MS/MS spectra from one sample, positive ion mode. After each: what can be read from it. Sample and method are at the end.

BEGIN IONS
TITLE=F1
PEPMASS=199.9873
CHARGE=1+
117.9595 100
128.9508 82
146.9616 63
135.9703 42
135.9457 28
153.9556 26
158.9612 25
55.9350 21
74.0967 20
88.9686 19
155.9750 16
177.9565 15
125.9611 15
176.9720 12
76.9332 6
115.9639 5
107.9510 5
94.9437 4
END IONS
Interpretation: Reads as inorganic or metal-containing ion. Confidence 0.80. Retention time: 5.6 min.

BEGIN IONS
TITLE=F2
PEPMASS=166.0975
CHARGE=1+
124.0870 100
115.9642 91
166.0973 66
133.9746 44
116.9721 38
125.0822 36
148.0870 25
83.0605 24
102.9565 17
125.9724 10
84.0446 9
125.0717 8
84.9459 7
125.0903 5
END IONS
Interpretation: Tentative composition C8H12N3O+. The call may need more than this one scan. Retention time: 10.1 min.

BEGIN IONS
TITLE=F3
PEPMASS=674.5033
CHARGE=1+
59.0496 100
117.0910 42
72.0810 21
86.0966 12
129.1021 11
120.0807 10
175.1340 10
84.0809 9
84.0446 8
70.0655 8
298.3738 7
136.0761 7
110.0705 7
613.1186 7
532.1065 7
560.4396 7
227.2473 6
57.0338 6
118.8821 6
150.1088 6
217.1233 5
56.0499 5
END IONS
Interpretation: Low-mass fragments fit 136.0761 C8H10NO+, 120.0807 C8H10N+, 86.0966 C5H12N+, 84.0809 C5H10N+, 84.0446 C4H6NO+, 72.0810 C4H10N+, 70.0655 C4H8N+, 59.0496 C3H7O+, 57.0338 C3H5O+, 56.0499 C3H6N+. Formula: undetermined. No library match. Retention time: 5.6 min.

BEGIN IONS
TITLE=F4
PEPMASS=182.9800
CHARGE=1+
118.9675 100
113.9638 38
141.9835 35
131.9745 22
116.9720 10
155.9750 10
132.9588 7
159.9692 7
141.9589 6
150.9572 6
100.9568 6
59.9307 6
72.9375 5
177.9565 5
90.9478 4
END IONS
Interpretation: Reads as inorganic or metal-containing ion. Confidence 0.80. Retention time: 6.3 min.

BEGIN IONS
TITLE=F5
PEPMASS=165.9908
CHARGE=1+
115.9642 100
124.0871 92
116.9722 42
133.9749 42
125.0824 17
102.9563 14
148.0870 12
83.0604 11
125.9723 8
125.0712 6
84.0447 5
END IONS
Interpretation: Reads as inorganic or metal-containing ion. Confidence 0.80. Retention time: 9.8 min.

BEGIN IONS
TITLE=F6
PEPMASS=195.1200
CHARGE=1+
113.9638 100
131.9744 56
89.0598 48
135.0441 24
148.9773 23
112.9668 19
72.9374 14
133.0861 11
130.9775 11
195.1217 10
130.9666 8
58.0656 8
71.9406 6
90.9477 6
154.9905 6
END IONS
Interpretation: Formula: undetermined. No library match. Retention time: 7.4 min.

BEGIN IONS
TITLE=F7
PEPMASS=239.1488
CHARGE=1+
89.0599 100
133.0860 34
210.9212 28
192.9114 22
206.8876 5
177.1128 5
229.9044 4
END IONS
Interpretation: [M+H]+ of C10H22O6, probably pentaethylene glycol, OCCOCCOCCOCCOCCO. Class: Organooxygen compounds. Confidence 0.87. Retention time: 7.8 min.
Structure candidates for C10H22O6 [M+H]+, most likely first: pentaethylene glycol, OCCOCCOCCOCCOCCO: 87%; other: 13%
Fragment ions: 177.1128 C8H17O4+ (piece *CCOCCOCCOCCO); 133.0860 C6H13O3+ (piece *CCOCCOCCO); 89.0599 C4H9O2+ (piece *CCOCCO)

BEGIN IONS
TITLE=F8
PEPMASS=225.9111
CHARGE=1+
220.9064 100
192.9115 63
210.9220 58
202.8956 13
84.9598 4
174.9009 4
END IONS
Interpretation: Reads as inorganic or metal-containing ion. Confidence 0.80. Retention time: 5.7 min.

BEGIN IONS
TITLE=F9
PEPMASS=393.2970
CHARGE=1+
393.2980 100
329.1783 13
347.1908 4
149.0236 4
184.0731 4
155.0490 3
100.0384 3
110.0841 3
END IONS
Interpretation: Tentative composition C22H42NaO4+. A better scan would help confirm this. Retention time: 9.0 min.

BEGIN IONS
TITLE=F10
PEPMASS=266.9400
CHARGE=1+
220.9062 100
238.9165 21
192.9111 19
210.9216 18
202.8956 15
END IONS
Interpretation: Reads as inorganic or metal-containing ion. Confidence 0.80. Retention time: 5.6 min.

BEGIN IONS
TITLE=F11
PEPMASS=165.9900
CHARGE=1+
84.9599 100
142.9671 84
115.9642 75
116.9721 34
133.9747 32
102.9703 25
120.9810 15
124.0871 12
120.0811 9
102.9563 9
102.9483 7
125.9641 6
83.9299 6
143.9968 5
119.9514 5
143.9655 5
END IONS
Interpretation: Reads as inorganic or metal-containing ion. Confidence 0.80. Retention time: 5.8 min.

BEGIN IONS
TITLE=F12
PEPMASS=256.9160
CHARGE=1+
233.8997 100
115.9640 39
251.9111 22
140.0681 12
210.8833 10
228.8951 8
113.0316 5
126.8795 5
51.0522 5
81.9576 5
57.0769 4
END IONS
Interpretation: Reads as inorganic or metal-containing ion. Confidence 0.80. Retention time: 7.9 min.

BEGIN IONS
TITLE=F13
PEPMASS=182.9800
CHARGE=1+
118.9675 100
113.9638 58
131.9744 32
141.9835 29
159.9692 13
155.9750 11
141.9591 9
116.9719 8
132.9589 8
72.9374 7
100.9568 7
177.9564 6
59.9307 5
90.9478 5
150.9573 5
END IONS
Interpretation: Reads as inorganic or metal-containing ion. Confidence 0.80. Retention time: 5.8 min.

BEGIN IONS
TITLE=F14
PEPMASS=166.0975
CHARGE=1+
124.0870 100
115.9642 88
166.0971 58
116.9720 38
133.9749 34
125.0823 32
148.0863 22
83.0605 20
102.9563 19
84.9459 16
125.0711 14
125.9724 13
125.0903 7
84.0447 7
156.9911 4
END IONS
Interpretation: The ion is C8H12N3O+. A better scan would help confirm this. Retention time: 10.7 min.

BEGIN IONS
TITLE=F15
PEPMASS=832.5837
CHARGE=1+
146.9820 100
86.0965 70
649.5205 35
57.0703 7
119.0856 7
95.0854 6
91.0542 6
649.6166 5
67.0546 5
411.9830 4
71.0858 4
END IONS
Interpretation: Likely formula C46H84NO8P ([M+Na]+, ion C46H84NNaO8P+). Confidence 0.82. Retention time: 11.8 min.
Fragment ions: 146.9820 C2H5NaO4P+; 119.0856 C9H11+; 95.0854 C7H11+; 91.0542 C7H7+; 86.0965 C5H12N+; 71.0858 C5H11+; 67.0546 C5H7+; 57.0703 C4H9+

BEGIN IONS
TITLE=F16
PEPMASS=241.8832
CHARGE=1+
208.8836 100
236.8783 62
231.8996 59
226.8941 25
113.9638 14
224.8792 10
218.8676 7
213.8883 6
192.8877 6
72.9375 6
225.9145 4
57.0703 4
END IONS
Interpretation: Reads as inorganic or metal-containing ion. Confidence 0.80. Retention time: 6.1 min.

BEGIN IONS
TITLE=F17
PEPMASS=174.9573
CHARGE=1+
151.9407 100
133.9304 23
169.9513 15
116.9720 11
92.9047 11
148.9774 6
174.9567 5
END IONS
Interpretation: Reads as inorganic or metal-containing ion. Confidence 0.80. Retention time: 6.9 min.

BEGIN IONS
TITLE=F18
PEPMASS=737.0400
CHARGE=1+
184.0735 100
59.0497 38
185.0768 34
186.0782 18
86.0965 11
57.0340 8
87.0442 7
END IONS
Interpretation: Low-mass fragments fit 87.0442 C4H7O2+, 86.0965 C5H12N+, 59.0497 C3H7O+, 57.0340 C3H5O+. Formula: undetermined. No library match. Retention time: 8.9 min.

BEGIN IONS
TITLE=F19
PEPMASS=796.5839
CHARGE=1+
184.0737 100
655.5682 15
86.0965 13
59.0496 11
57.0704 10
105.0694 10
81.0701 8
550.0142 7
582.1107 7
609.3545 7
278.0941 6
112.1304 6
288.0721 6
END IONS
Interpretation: Tentative composition C45H83NO8P+. A better scan would help confirm this. Confidence 0.71. Retention time: 8.4 min.
Fragment ions: 655.5682 C43H75O4+; 278.0941 C14H17NO3P+; 184.0737 C5H15NO4P+; 105.0694 C8H9+; 86.0965 C5H12N+; 81.0701 C6H9+; 59.0496 C3H7O+; 57.0704 C4H9+

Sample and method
Organism: Mus musculus
Mass spectrometer: Q Exactive
Preparation in this study: Tissue extracted with methanol-water (1:1), sulfadimethoxine internal standard; reverse phase C18 LC-MS/MS on Q Exactive, positive electrospray.
Study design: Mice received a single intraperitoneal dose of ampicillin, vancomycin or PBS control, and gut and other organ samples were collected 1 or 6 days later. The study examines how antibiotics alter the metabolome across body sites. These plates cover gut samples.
Extract: methanol-water (1:1)
Method: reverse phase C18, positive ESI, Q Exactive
Dataset: ABX 3D Mouse Plates 1-16
Keywords: 3DMouse
